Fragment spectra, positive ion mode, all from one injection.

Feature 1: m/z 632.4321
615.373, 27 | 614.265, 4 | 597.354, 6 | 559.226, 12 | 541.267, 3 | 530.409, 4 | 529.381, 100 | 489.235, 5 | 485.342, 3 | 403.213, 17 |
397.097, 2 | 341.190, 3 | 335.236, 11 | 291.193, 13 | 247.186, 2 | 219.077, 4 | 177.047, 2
Ion formula probably C33H62NO10+. This scan alone may not settle the call. Eluted at 963 s.

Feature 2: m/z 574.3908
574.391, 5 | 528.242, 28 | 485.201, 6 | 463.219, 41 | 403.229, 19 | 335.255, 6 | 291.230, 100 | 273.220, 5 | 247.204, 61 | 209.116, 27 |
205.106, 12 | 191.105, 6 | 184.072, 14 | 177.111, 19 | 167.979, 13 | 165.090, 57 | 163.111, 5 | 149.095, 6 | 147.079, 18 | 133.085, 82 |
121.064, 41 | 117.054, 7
Tentatively CCCCCCCCCc1ccc(OCCOCCOCCOCCOCCOCCOCCC(=O)O)cc1 (C30H52O9, [M+NH4]+). Estimated probability 0.56. Eluted at 963 s.
Structure candidates for C30H52O9 [M+NH4]+, most likely first: CCCCCCCCCc1ccc(OCCOCCOCCOCCOCCOCCOCCC(=O)O)cc1 (56%); CCCCCCCCCc1ccc(OCCOCCOCCOCCOCCOCCOCC(=O)OC)cc1 (4%); other (40%)
Fragment ions: 117.054 C5H9O3+; 121.064 C8H9O+; 133.085 C6H13O3+; 147.079 C10H11O+; 149.095 C10H13O+; 163.111 C11H15O+; 165.090 C10H13O2+; 167.979 C2H2NO8+; 177.111 C8H17O4+; 191.105 C12H15O2+; 205.106 C9H17O5+; 209.116 C12H17O3+; 247.204 C17H27O+; 273.220 C19H29O+; 291.230 C19H31O2+; 335.255 C21H35O3+; 403.229 C20H35O8+ (C10H21NO lost); 574.391 precursor

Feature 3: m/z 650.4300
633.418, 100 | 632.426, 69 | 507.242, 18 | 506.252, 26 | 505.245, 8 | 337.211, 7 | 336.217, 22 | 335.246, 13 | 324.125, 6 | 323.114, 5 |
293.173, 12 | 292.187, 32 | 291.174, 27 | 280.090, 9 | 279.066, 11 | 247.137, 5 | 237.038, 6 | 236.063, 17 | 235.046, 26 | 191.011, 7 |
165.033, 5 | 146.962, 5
Ion formula probably C40H60NO6+. This scan alone may not settle the call. Estimated probability 0.67. Eluted at 967 s.
Fragment ions: 237.038 C11H9O6+; 291.174 C21H23O+; 293.173 C17H25O4+; 324.125 C19H18NO4+; 336.217 C19H30NO4+; 337.211 C23H29O2+; 632.426 C40H58NO5+ (H2O lost); 633.418 C40H57O6+ (NH3 lost)

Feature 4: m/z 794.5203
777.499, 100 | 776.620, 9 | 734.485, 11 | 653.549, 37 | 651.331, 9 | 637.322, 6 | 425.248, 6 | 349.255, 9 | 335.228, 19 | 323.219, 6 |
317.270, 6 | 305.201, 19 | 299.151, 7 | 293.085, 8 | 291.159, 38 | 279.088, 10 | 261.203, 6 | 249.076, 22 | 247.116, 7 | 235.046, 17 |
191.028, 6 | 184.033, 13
The ion is C40H76NO14+. This scan alone may not settle the call. Estimated probability 0.94. Eluted at 969 s.
Fragment ions: 247.116 C11H19O6+; 249.076 C13H13O5+; 261.203 C14H29O4+; 291.159 C17H23O4+; 293.085 C11H17O9+; 323.219 C19H31O4+; 777.499 C40H73O14+ (NH3 lost)

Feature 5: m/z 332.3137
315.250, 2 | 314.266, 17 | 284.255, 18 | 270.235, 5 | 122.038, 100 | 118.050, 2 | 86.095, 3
The ion is C19H42NO3+. This scan alone may not settle the call. Much of the strong signal is not assigned to this ion. Eluted at 970 s.

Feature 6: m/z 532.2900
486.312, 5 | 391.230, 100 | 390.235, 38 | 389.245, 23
Tentative formulas, best first: C26H46NO8S+, score 0.20. Eluted at 973 s.

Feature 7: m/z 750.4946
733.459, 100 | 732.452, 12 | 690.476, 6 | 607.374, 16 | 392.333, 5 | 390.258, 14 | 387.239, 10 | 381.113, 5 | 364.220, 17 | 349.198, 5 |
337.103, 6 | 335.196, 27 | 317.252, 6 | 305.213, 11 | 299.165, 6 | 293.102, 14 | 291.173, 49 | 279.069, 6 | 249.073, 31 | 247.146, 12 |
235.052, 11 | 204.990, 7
The ion is C38H72NO13+. Class: Phenol ethers. This scan alone may not settle the call. Estimated probability 0.96. Eluted at 976 s.
Fragment ions: 247.146 C19H19+; 249.073 C13H13O5+; 279.069 C10H15O9+; 291.173 C21H23O+; 293.102 C15H17O6+; 299.165 C19H23O3+; 335.196 C23H27O2+; 349.198 C20H29O5+; 690.476 C36H68NO11+ (C2H4O2 lost)

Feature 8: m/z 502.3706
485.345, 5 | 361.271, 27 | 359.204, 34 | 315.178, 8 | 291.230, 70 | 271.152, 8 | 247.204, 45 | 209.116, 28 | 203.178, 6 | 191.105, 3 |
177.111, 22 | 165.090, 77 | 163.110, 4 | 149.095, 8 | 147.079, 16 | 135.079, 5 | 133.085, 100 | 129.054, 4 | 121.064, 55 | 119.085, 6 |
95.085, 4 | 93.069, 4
[M+NH4]+ of C27H48O7; a weak lead is CCCCCCCCCc1ccc(OCCOCCOCCOCCOCCOCCO)cc1 or something close to it. This scan alone may not settle the call. Estimated probability 0.51. Eluted at 981 s.
Structure candidates for C27H48O7 [M+NH4]+, most likely first: CCCCCCCCCc1ccc(OCCOCCOCCOCCOCCOCCO)cc1 (33%); CCCCCCC(C)(C)c1ccc(OCCOCCOCCOCCOCCOCCO)cc1 (26%); CCC(C)CCC(CC)c1ccc(OCCOCCOCCOCCOCCOCCO)cc1 (3%); other (38%)
Fragment ions: 93.069 C7H9+; 119.085 C9H11+; 121.064 C8H9O+; 135.079 C9H11O+; 147.079 C10H11O+; 149.095 C10H13O+; 163.110 C11H15O+; 165.090 C10H13O2+; 203.178 C15H23+; 209.116 C12H17O3+; 247.204 C17H27O+; 271.152 C14H23O5+; 315.178 C16H27O6+ (C11H25NO lost); 359.204 C18H31O7+ (C9H21N lost); 485.345 C27H49O7+ (NH3 lost)

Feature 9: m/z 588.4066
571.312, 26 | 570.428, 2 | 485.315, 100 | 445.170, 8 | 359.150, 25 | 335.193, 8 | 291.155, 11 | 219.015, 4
Ion formula probably C31H58NO9+. This scan alone may not settle the call. Eluted at 982 s.

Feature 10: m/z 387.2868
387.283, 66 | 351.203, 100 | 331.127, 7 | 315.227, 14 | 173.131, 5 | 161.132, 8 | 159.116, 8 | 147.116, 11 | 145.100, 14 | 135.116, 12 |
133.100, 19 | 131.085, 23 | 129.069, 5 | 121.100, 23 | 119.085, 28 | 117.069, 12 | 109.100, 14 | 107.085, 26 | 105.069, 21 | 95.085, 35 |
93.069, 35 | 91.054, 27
The ion is C25H39O3+. Estimated probability 0.99. Eluted at 984 s.
Fragment ions: 91.054 C7H7+; 93.069 C7H9+; 95.085 C7H11+; 105.069 C8H9+; 107.085 C8H11+; 109.100 C8H13+; 117.069 C9H9+; 119.085 C9H11+; 121.100 C9H13+; 129.069 C10H9+; 131.085 C10H11+; 133.100 C10H13+; 135.116 C10H15+; 145.100 C11H13+; 147.116 C11H15+; 159.116 C12H15+; 161.132 C12H17+; 173.131 C13H17+; 387.283 precursor

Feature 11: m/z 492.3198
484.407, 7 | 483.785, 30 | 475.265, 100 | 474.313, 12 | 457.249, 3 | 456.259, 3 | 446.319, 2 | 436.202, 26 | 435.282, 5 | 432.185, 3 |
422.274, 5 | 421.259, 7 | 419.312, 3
Ion formula probably C28H47NO4P+. This ion alone may not settle the call. Much of the strong signal is not assigned to this ion. Eluted at 989 s.

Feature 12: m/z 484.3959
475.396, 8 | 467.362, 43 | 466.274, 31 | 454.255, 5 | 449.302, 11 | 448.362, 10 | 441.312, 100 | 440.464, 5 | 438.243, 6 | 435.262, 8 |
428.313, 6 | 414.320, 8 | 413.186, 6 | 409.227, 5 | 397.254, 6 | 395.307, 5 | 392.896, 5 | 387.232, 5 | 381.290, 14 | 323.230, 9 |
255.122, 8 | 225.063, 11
Ion formula probably C28H54NO5+. This scan alone may not settle the call. Much of the strong signal is not assigned to this ion. Eluted at 991 s.

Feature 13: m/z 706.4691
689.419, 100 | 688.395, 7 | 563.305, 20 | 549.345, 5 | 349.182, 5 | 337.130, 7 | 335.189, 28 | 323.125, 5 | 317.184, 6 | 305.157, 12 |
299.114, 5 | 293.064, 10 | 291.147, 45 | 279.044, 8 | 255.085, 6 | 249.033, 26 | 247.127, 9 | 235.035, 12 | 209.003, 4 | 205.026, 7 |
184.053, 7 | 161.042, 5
Ion formula probably C36H68NO12+. This scan alone may not settle the call. Eluted at 994 s.

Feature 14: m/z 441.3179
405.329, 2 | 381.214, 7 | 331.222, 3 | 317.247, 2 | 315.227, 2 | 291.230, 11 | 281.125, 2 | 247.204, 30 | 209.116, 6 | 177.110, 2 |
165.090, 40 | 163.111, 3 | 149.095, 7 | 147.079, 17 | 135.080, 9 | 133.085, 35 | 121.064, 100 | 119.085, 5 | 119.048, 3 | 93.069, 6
Ion C25H45O6+, likely [M+H]+ of C25H44O6; structure open. This scan alone may not settle the call. Estimated probability 0.83. Eluted at 995 s.
Structure candidates for C25H44O6 [M+H]+, most likely first: CCCCCCC(C)(C)c1ccc(OCCOCCOCCOCCOCCO)cc1 (19%); CCCCCCCCCc1ccc(OCCOCCOCCOCCOCCO)cc1 (18%); other (63%)
Fragment ions: 93.069 C7H9+; 119.085 C9H11+; 121.064 C8H9O+; 135.080 C9H11O+; 147.079 C10H11O+; 149.095 C10H13O+; 165.090 C10H13O2+; 209.116 C12H17O3+; 247.204 C17H27O+ (C8H18O5 lost); 291.230 C19H31O2+ (C6H14O4 lost)

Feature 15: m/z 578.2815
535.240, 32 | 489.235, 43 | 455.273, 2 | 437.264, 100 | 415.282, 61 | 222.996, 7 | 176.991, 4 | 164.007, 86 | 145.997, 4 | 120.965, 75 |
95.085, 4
Ion formula probably C28H46NNaO8P+. Eluted at 998 s.
Fragment ions: 145.997 C2H6NNaO3P+; 164.007 C2H8NNaO4P+; 222.996 C4H9NaO7P+; 437.264 C26H38NaO4+ (C2H8NO4P lost); 535.240 C26H41NaO8P+ (C2H5N lost)

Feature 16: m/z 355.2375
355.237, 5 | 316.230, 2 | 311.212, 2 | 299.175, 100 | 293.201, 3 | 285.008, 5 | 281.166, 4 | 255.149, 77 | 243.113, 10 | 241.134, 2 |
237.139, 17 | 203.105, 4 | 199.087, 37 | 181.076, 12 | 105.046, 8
Probably not a sample metabolite as such: calcium adduct ion, CaC18H37NO3+. Estimated probability 0.71. Eluted at 1001 s.

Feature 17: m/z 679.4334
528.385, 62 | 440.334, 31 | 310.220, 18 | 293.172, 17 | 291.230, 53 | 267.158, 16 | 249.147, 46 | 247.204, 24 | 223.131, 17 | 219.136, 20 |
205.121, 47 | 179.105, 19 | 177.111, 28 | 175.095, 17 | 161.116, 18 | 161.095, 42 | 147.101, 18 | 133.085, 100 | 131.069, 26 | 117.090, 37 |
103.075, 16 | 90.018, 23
Ion formula probably C33H63N2O12+. Estimated probability 0.56. Eluted at 1002 s.
Fragment ions: 90.018 C2H4NO3+; 103.075 C5H11O2+; 117.090 C6H13O2+; 131.069 C6H11O3+; 133.085 C6H13O3+; 147.101 C7H15O3+; 161.095 C11H13O+; 161.116 C8H17O3+; 175.095 C8H15O4+; 177.111 C8H17O4+; 179.105 C11H15O2+; 205.121 C13H17O2+; 219.136 C14H19O2+; 223.131 C13H19O3+; 247.204 C17H27O+; 249.147 C15H21O3+; 267.158 C15H23O4+; 310.220 C14H32NO6+; 440.334 C25H46NO5+; 528.385 C29H54NO7+ (C4H9NO5 lost)

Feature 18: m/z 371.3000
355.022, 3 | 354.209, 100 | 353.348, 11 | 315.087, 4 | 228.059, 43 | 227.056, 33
Ion formula probably C21H40NO4+. The selected precursor is its M+1 isotope peak. Eluted at 1003 s.

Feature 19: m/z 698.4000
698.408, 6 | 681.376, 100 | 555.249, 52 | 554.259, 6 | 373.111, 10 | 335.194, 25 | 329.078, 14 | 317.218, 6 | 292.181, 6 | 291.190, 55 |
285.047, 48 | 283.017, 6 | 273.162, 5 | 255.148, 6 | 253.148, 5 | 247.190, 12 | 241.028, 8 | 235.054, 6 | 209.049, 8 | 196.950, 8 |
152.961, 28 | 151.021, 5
Losses from the precursor: NH3 to 681.376. Tentative formulas, best first: C34H62NNaO10P+, score 0.23. Eluted at 1006 s.

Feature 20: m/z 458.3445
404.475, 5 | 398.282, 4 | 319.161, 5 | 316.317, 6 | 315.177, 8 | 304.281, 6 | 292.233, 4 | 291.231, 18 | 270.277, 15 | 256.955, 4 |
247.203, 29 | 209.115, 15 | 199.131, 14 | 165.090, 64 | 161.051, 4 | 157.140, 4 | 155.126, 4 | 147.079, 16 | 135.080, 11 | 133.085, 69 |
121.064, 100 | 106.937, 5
[M+NH4]+ of C25H44O6; a weak lead is CCCCCCC(C)(C)c1ccc(OCCOCCOCCOCCOCCO)cc1 or something close to it. Estimated probability 0.52. Eluted at 1006 s.
Structure candidates for C25H44O6 [M+NH4]+, most likely first: CCCCCCC(C)(C)c1ccc(OCCOCCOCCOCCOCCO)cc1 (31%); CCCCCCCCCc1ccc(OCCOCCOCCOCCOCCO)cc1 (11%); CCCCCC(C)(CC)c1ccc(OCCOCCOCCOCCOCCO)cc1 (4%); CCC(C)CCC(CC)c1ccc(OCCOCCOCCOCCOCCO)cc1 (4%); other (50%)
Fragment ions: 121.064 C8H9O+; 135.080 C9H11O+; 147.079 C10H11O+; 165.090 C10H13O2+; 199.131 C11H19O3+; 209.115 C12H17O3+; 247.203 C17H27O+; 270.277 C17H36NO+ (C8H12O5 lost); 304.281 C17H38NO3+ (C8H10O3 lost); 315.177 C16H27O6+ (C9H21N lost); 316.317 C19H42NO2+ (C6H6O4 lost)

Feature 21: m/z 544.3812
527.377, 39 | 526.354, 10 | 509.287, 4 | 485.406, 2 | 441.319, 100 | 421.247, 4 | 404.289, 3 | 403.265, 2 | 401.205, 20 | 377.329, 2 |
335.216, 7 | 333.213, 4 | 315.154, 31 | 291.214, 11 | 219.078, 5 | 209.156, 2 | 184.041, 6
Ion formula probably C29H54NO8+. This scan alone may not settle the call. Estimated probability 0.69. Eluted at 1007 s.
Fragment ions: 219.078 C16H11O+; 291.214 C15H31O5+; 441.319 C25H45O6+ (C4H9NO2 lost)

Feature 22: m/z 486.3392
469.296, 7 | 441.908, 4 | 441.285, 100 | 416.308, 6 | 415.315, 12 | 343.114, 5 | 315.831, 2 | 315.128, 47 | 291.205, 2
Ion C26H48NO7+, likely [M+NH4]+ of C26H44O7; structure open. This scan alone may not settle the call. Estimated probability 0.87. Eluted at 1008 s.
Structure candidates for C26H44O7 [M+NH4]+, most likely first: CCCCCCCCCc1ccc(OCCOCCOCCOCCOCCC(=O)O)cc1 (21%); other (79%)
Fragment ions: 441.285 C24H41O7+ (C2H7N lost)

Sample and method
Species: Homo sapiens
MS platform: LTQ Orbitrap Velos
Preparation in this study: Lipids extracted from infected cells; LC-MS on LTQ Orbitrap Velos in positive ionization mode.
Sample: dose: MOI 5; strain: 2B4; method: lipidomics, positive ionization, LTQ Orbitrap Velos; time: 72 h post-infection; material: cells; treatment: icSARS-CoV delta ORF6 mutant infection
Title: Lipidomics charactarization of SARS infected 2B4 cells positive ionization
